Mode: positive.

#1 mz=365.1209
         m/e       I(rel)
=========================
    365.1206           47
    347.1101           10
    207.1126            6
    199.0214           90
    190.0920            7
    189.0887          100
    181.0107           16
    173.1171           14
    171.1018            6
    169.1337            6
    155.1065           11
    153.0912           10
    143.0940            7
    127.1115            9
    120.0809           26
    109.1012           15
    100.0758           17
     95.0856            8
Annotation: Tentative formulas, best first: C14H17N6O6+ (score 0.21, explains 96%). Losses from the precursor: H2O to 347.1101, C6H8O6 to 189.0887. Small ions: 173.1171 C9H17O3+, 171.1018 C9H15O3+, 169.1337 C9H17N2O+, 155.1065 C9H15O2+, 120.0809 C8H10N+, 109.1012 C8H13+, 100.0758 C5H10NO+, 95.0856 C7H11+. Possible markers: 120.0809 (phenylalanine immonium). RT = 2.6 min

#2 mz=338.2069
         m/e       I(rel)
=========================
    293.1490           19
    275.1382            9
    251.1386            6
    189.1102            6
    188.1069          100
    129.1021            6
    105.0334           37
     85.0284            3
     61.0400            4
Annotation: Tentative formulas, best first: C17H28N3O4+ (score 0.67, explains 95%). If right, neutral C17H27N3O4, [M+H]+. Under C17H28N3O4+: fragments: 293.1490 C15H21N2O4+, 275.1382 C15H19N2O3+, 251.1386 C13H19N2O3+, 188.1069 C12H14NO+, 129.1021 C6H13N2O+, 105.0334 C7H5O+. Losses from the precursor: C2H7N to 293.1490. RT = 2.8 min

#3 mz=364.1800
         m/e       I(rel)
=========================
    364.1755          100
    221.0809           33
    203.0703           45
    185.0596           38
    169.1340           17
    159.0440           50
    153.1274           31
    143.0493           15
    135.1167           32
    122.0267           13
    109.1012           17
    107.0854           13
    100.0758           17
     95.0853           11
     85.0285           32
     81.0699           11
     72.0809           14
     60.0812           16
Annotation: Small ions: 169.1340 C9H17N2O+, 153.1274 C10H17O+, 135.1167 C10H15+, 109.1012 C8H13+, 107.0854 C8H11+, 100.0758 C5H10NO+, 95.0853 C7H11+, 85.0285 C4H5O2+, 81.0699 C6H9+, 72.0809 C4H10N+, 60.0812 C3H10N+. Possible markers: 85.0285 (the acylcarnitine marker). RT = 2.8 min

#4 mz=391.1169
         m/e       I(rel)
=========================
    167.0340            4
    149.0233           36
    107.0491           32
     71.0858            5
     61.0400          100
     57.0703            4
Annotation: Tentative formulas, best first: C15H23N2O8S+ (score 0.77, explains 100%). If right, neutral C15H22N2O8S, [M+H]+. Under C15H23N2O8S+: main product ions: 149.0233 C8H5O3+, 107.0491 C7H7O+, 71.0858 C5H11+. RT = 2.8 min

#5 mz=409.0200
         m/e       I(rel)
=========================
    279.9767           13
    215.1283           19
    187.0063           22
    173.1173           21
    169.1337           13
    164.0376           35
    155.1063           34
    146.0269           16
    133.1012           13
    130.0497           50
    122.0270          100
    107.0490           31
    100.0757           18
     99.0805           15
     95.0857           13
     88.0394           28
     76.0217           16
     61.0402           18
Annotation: Losses from the precursor: C5H7NO3 to 279.9767. Small ions: 173.1173 C9H17O3+, 169.1337 C9H17N2O+, 133.1012 C10H13+, 130.0497 C5H8NO3+, 107.0490 C7H7O+, 100.0757 C5H10NO+, 99.0805 C6H11O+, 95.0857 C7H11+, 88.0394 C3H6NO2+. RT = 2.8 min

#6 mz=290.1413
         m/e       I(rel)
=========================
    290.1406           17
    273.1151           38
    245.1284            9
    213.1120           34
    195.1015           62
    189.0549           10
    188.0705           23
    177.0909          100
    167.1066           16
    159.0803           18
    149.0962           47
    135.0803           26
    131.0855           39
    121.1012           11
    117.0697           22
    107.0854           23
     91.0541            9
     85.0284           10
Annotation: Tentative formulas, best first: C13H24NO4S+ (score 0.64, explains 85%). Under C13H24NO4S+: assigned ions: 273.1151 C13H21O4S+, 213.1120 C11H17O4+, 195.1015 C11H15O3+, 177.0909 C11H13O2+, 167.1066 C10H15O2+, 159.0803 C11H11O+, 149.0962 C10H13O+, 135.0803 C9H11O+, 131.0855 C10H11+, 121.1012 C9H13+, 117.0697 C9H9+, 107.0854 C8H11+, 91.0541 C7H7+, 85.0284 C4H5O2+. Losses from the precursor: NH3 to 273.1151. RT = 2.9 min

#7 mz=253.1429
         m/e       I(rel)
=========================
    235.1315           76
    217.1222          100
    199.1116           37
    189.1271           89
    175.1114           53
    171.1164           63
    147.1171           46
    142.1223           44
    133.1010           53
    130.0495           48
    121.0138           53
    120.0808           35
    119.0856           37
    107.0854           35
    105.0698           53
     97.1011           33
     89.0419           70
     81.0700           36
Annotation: Losses from the precursor: H2O to 235.1315, 2 H2O to 217.1222, 3 H2O to 199.1116, CH2O2 + H2O to 189.1271. Small ions: 147.1171 C11H15+, 133.1010 C10H13+, 120.0808 C8H10N+, 119.0856 C9H11+, 107.0854 C8H11+, 105.0698 C8H9+, 97.1011 C7H13+, 81.0700 C6H9+. Possible markers: 120.0808 (phenylalanine immonium). RT = 2.9 min

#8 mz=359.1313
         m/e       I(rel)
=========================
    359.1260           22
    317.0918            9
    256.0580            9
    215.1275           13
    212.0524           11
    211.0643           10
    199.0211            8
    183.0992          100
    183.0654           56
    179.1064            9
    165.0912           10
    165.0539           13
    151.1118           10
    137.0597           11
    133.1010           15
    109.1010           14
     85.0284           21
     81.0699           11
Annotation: C14H24NaO9+; most likely C14H24O9 as [M+Na]+. No structure assigned. This scan alone may not settle the call. (p = 0.90). RT = 3.0 min.
Peak assignments: 81.0699 C6H9+ | 85.0284 C4H5O2+ | 109.1010 C8H13+ | 133.1010 C10H13+ | 137.0597 C8H9O2+ | 151.1118 C10H15O+ | 165.0539 C9H9O3+ | 165.0912 C10H13O2+ | 179.1064 C11H15O2+ | 183.0654 C9H11O4+ | 183.0992 C8H16NaO3+ | 199.0211 C6H8NaO6+ | 215.1275 C11H19O4+

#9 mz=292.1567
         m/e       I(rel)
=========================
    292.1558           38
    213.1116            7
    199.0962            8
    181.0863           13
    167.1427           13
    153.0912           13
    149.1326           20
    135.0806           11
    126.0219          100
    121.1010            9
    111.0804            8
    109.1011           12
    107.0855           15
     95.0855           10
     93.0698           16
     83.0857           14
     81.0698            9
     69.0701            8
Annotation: A weak lead: FA 11:1 amide of taurine, C13H25NO4S, [M+H]+. (p = 0.74). RT = 3.0 min.
Peak assignments: 69.0701 C5H9+ | 81.0698 C6H9+ | 83.0857 C6H11+ | 93.0698 C7H9+ | 95.0855 C7H11+ | 107.0855 C8H11+ | 109.1011 C8H13+ | 111.0804 C7H11O+ | 121.1010 C9H13+ | 126.0219 C2H8NO3S+ | 135.0806 C9H11O+ | 149.1326 C11H17+ | 153.0912 C9H13O2+ | 167.1427 C11H19O+ | 181.0863 C10H13O3+ | 199.0962 C10H15O4+ loss of C3H11NS | 213.1116 C11H17O4+ loss of C2H9NS | 292.1558 C13H26NO4S+ (precursor)

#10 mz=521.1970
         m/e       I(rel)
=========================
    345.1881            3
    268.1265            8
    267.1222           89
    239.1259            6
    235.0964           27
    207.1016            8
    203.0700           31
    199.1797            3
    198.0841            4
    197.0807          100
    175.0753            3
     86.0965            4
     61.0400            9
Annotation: Tentative formulas, best first: C21H33N2O13+ (score 0.67, explains 92%). Under C21H33N2O13+: fragments: 267.1222 C14H19O5+, 235.0964 C13H15O4+, 207.1016 C12H15O3+, 203.0700 C12H11O3+, 197.0807 C10H13O4+. RT = 3.0 min

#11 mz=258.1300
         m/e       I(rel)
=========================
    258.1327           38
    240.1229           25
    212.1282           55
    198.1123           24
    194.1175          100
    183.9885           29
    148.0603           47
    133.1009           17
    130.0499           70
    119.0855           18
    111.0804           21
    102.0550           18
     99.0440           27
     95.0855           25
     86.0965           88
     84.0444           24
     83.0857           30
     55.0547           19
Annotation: Small ions: 133.1009 C10H13+, 119.0855 C9H11+, 102.0550 C4H8NO2+, 95.0855 C7H11+, 86.0965 C5H12N+, 83.0857 C6H11+, 55.0547 C4H7+. Possible markers: 86.0965 (leucine or isoleucine immonium). RT = 3.0 min

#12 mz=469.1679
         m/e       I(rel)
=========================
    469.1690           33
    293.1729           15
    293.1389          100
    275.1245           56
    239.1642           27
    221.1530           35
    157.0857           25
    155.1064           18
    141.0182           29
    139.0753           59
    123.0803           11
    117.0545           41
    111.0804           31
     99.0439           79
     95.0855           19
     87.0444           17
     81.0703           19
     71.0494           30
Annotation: Tentative formulas, best first: C20H30NaO11+ (score 0.35, explains 94%). Small ions: 123.0803 C8H11O+, 117.0545 C5H9O3+, 111.0804 C7H11O+, 99.0439 C5H7O2+, 95.0855 C7H11+, 87.0444 C4H7O2+, 81.0703 C6H9+, 71.0494 C4H7O+. RT = 3.0 min

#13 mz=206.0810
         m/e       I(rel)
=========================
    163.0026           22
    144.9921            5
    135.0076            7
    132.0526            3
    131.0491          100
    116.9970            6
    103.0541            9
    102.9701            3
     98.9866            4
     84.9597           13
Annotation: Tentative composition C11H12NO3+. The call may need more than this one scan. (p = 0.82). RT = 3.0 min.
Peak assignments: 103.0541 C8H7+ | 131.0491 C9H7O+ loss of C2H5NO2

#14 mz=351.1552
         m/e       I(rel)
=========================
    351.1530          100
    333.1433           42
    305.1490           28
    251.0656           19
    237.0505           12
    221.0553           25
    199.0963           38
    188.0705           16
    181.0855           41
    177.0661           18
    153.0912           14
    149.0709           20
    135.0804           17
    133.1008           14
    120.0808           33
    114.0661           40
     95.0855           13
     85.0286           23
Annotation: Composition C17H23N2O6+; not identified further. This scan alone may not settle the call. (p = 0.94). RT = 3.0 min.
Peak assignments: 85.0286 C4H5O2+ | 95.0855 C7H11+ | 120.0808 C8H10N+ | 133.1008 C10H13+ | 135.0804 C9H11O+ | 149.0709 C8H9N2O+ | 153.0912 C9H13O2+ | 177.0661 C9H9N2O2+ | 181.0855 C10H13O3+ | 188.0705 C11H10NO2+ | 199.0963 C10H15O4+ | 221.0553 C10H9N2O4+ | 237.0505 C10H9N2O5+ | 251.0656 C11H11N2O5+ | 305.1490 C16H21N2O4+ loss of CH2O2 | 333.1433 C17H21N2O5+ loss of H2O | 351.1530 C17H23N2O6+ (precursor)

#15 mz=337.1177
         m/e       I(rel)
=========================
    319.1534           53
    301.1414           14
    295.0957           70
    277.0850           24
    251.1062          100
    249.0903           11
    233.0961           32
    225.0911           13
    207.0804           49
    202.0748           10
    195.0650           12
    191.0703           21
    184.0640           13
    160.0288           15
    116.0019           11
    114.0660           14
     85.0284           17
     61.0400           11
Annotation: Losses from the precursor: HCl to 301.1414. Small ions: 114.0660 C4H8N3O+, 85.0284 C4H5O2+. RT = 3.1 min

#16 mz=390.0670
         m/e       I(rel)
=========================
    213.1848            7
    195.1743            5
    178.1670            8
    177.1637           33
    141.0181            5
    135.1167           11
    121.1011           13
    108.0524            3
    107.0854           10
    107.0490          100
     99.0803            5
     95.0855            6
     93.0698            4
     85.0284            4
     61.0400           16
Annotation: Small ions: 135.1167 C10H15+, 121.1011 C9H13+, 107.0854 C8H11+, 107.0490 C7H7O+, 99.0803 C6H11O+, 95.0855 C7H11+. RT = 3.1 min

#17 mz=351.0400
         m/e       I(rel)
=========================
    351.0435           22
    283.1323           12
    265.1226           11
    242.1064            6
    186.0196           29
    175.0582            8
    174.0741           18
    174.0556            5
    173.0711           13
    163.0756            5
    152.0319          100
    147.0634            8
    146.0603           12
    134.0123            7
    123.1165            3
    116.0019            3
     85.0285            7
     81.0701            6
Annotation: Small ions: 85.0285 C4H5O2+, 81.0701 C6H9+. RT = 3.2 min

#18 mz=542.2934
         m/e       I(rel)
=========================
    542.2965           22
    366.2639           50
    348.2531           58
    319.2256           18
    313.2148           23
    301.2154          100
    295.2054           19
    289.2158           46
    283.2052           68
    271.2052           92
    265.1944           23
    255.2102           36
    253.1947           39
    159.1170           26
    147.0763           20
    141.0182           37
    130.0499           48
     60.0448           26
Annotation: Tentative composition C27H44NO10+. (p = 0.54). RT = 3.2 min.
Peak assignments: 60.0448 C2H6NO+ | 130.0499 C5H8NO3+ | 141.0182 C6H5O4+ | 159.1170 C12H15+ | 253.1947 C19H25+ | 255.2102 C19H27+ | 265.1944 C20H25+ | 271.2052 C19H27O+ | 283.2052 C20H27O+ | 289.2158 C19H29O2+ | 295.2054 C21H27O+ | 301.2154 C20H29O2+ | 319.2256 C20H31O3+ | 348.2531 C21H34NO3+ | 366.2639 C21H36NO4+ | 542.2965 C27H44NO10+ (precursor)

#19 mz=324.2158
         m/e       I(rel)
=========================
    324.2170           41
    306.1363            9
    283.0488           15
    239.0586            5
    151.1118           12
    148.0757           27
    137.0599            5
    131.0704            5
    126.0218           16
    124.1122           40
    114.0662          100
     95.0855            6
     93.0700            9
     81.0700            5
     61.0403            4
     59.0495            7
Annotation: Small ions: 151.1118 C10H15O+, 124.1122 C8H14N+, 114.0662 C4H8N3O+, 95.0855 C7H11+, 93.0700 C7H9+, 81.0700 C6H9+, 59.0495 C3H7O+. RT = 3.4 min

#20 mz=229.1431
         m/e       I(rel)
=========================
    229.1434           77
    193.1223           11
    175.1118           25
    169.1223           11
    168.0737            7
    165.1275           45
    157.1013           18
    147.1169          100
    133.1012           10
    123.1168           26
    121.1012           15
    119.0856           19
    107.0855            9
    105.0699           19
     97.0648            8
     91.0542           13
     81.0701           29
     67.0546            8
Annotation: Likely the lipid FA 12:2;O2 (C12H20O4, [M+H]+). (p = 0.75). RT = 3.4 min.
Peak assignments: 67.0546 C5H7+ | 81.0701 C6H9+ | 91.0542 C7H7+ | 97.0648 C6H9O+ | 105.0699 C8H9+ | 107.0855 C8H11+ | 119.0856 C9H11+ | 121.1012 C9H13+ | 123.1168 C9H15+ | 133.1012 C10H13+ loss of C2H8O4 | 147.1169 C11H15+ loss of CH6O4 | 157.1013 C12H13+ loss of H8O4 | 165.1275 C11H17O+ loss of CH2O2 + H2O | 169.1223 C10H17O2+ loss of C2H4O2 | 175.1118 C12H15O+ loss of 3 H2O | 193.1223 C12H17O2+ loss of 2 H2O | 229.1434 C12H21O4+ (precursor)

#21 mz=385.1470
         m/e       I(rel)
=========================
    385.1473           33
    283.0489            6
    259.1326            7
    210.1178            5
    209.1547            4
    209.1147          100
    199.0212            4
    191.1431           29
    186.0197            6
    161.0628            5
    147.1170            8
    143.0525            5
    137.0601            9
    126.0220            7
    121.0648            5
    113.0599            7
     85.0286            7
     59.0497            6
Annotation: C16H26NaO9+; most likely C16H26O9 as [M+Na]+. No structure assigned. (p = 0.80). RT = 3.4 min.
Peak assignments: 59.0497 C3H7O+ | 85.0286 C4H5O2+ | 113.0599 C6H9O2+ | 121.0648 C8H9O+ | 137.0601 C8H9O2+ | 147.1170 C11H15+ | 191.1431 C13H19O+ | 199.0212 C6H8NaO6+ | 209.1147 C10H18NaO3+ | 385.1473 C16H26NaO9+ (precursor)

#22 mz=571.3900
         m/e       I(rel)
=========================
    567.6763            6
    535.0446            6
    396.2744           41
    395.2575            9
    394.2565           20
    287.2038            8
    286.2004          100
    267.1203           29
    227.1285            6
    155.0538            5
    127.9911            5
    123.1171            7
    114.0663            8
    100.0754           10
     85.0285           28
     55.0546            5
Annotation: The ion at 286.2004 would be the monomer if this is a proton-bound dimer. Small ions: 123.1171 C9H15+, 114.0663 C4H8N3O+, 85.0285 C4H5O2+, 55.0546 C4H7+. RT = 3.4 min

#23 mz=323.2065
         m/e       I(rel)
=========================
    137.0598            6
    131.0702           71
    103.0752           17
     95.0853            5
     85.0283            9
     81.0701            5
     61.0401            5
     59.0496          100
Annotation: C15H31O7+; most likely C15H30O7 as [M+H]+. No structure assigned. Class: Organooxygen compounds. This scan alone may not settle the call. (p = 0.82). RT = 3.5 min.
Peak assignments: 59.0496 C3H7O+ | 81.0701 C6H9+ | 85.0283 C4H5O2+ | 95.0853 C7H11+ | 103.0752 C5H11O2+ | 131.0702 C6H11O3+ | 137.0598 C8H9O2+
Ranked candidates for C15H30O7 [M+H]+: CC(O)COC(C)COC(C)COC(C)COC(C)C(=O)O (in silico), p=13% | CC(O)COC(C)COC(C)COC(C)COCCC(=O)O, p=3% | something else, p=84%

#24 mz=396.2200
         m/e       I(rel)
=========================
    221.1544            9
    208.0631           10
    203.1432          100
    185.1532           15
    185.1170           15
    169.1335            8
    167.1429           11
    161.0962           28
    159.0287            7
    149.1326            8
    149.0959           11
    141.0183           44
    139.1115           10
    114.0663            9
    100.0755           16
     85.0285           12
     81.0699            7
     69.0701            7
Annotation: Tentative composition C21H34NO4S+. Another ion of the same compound would help confirm this. (p = 0.51). RT = 3.5 min.
Peak assignments: 69.0701 C5H9+ | 81.0699 C6H9+ | 85.0285 C4H5O2+ | 100.0755 C5H10NO+ | 139.1115 C9H15O+ | 141.0183 C6H5O4+ | 149.0959 C10H13O+ | 149.1326 C11H17+ | 161.0962 C11H13O+ | 167.1429 C11H19O+ | 185.1170 C10H17O3+ | 185.1532 C11H21O2+ | 203.1432 C14H19O+ | 208.0631 C7H14NO4S+ | 221.1544 C14H21O2+

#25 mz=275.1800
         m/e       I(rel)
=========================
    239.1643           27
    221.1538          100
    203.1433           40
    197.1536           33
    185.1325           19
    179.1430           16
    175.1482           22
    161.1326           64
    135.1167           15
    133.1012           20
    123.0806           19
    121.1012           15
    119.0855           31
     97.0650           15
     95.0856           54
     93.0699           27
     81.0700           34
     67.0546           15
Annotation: Small ions: 119.0855 C9H11+, 97.0650 C6H9O+, 95.0856 C7H11+, 93.0699 C7H9+, 81.0700 C6H9+, 67.0546 C5H7+. RT = 3.5 min

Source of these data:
Species: Homo sapiens
MS platform: Q Exactive
Preparation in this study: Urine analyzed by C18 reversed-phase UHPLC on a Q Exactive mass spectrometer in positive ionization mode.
Method: C18 RP-UHPLC positive mode, Q Exactive
Material: urine
Clinical group: type 1 diabetes
Study: SEED Grants - - Urine
Tags: GNPS, Urine, SEED Grants, Metabolomics
Accession: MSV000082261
